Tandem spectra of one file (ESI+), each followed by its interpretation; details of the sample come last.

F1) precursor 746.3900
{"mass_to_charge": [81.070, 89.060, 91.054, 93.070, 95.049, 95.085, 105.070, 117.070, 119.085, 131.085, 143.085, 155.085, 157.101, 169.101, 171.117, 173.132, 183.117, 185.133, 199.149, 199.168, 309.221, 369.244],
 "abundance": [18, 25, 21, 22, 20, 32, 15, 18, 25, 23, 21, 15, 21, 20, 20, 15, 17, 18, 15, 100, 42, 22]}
Low-mass fragments fit 119.085 C9H11+, 95.085 C7H11+, 89.060 C4H9O2+. Ranked ion formulas (unconfirmed): C43H56NO10+, score 0.19. RT 6.1 min.

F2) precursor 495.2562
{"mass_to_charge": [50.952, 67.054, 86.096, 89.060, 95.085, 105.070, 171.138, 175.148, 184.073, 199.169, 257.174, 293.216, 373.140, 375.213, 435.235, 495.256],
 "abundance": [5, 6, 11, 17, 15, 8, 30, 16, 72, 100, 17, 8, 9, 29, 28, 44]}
Precursor loses C2H4O2 to 435.235. Low-mass fragments fit 171.138 C10H19O2+, 95.085 C7H11+, 89.060 C4H9O2+. RT 6.1 min.

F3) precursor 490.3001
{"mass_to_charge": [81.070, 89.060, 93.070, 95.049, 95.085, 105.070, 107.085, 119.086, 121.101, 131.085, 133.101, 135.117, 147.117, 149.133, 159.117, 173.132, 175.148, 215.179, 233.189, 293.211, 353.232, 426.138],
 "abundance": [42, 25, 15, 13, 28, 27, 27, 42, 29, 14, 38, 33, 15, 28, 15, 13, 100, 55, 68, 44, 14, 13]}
Main product ions: 233.189 C16H25O+, 175.148 C13H19+. Likely formula C24H40O9 ([M+NH4]+, ion C24H44NO9+). Confidence 0.85. RT 6.1 min.

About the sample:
Species: Homo sapiens
Acquired on: Q Exactive
This injection: time: visit 2; treatment: baseline (normal sleep); extract: ethanol-water (9:1); material: stool; method: C18 reverse phase, positive mode, Q Exactive
Project: ONR Primary - Stool
